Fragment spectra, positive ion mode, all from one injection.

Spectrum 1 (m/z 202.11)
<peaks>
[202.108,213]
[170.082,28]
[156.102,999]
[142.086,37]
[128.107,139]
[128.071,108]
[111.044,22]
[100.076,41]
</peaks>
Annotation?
Formula: undetermined. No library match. Eluted at 2.9 min.

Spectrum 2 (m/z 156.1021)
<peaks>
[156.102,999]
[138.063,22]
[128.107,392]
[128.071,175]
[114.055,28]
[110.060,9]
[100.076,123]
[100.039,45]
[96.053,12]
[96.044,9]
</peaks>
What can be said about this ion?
Fragments with one fitting formula: 128.107 C7H14NO+, 128.071 C6H10NO2+, 114.055 C5H8NO2+, 100.076 C5H10NO+, 100.039 C4H6NO2+. Formula: undetermined. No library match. Eluted at 3.5 min.

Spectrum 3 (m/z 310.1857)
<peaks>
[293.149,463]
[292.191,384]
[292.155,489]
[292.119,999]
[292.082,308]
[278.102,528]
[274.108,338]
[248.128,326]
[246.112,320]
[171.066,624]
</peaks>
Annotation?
Formula: undetermined. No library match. Eluted at 3.6 min.

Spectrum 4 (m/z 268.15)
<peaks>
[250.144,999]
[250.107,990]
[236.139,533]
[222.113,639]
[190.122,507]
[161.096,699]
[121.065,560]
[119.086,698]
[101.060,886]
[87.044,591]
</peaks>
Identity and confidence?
Fragments with one fitting formula: 119.086 C9H11+, 101.060 C5H9O2+, 87.044 C4H7O2+. Formula: undetermined. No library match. Eluted at 3.9 min.

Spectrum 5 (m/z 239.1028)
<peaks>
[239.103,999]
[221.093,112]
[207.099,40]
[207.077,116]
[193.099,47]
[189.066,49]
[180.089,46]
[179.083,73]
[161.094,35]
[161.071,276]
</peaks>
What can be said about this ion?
Formula: undetermined. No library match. Eluted at 4.2 min.

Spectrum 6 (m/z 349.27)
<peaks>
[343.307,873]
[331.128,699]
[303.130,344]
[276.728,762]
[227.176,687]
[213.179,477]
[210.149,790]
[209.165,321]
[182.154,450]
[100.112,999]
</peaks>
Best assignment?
Fragments with one fitting formula: 100.112 C6H14N+. Formula: undetermined. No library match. Eluted at 4.7 min.

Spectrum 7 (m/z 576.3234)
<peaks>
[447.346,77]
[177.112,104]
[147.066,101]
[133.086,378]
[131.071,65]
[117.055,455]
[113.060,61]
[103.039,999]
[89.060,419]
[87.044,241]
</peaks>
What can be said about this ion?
Fragments with one fitting formula: 133.086 C6H13O3+, 131.071 C6H11O3+, 117.055 C5H9O3+, 113.060 C6H9O2+, 103.039 C4H7O3+, 89.060 C4H9O2+, 87.044 C4H7O2+. Possible markers: 133.086 (polyethylene glycol unit), 89.060 (polyethylene glycol unit). Formula: undetermined. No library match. Eluted at 4.9 min.

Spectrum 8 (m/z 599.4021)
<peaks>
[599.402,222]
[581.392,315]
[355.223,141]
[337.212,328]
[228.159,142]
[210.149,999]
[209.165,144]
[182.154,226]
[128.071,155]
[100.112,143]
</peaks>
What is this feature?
Fragments with one fitting formula: 128.071 C6H10NO2+, 100.112 C6H14N+. Formula: undetermined. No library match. Eluted at 5.3 min.

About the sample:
Source given for the study: environmental samples
MS platform: Q Exactive
Preparation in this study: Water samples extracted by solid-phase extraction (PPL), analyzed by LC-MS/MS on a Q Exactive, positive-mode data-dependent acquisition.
Setting: coral reef, Moorea
Extract: solid-phase extraction (PPL)
Material: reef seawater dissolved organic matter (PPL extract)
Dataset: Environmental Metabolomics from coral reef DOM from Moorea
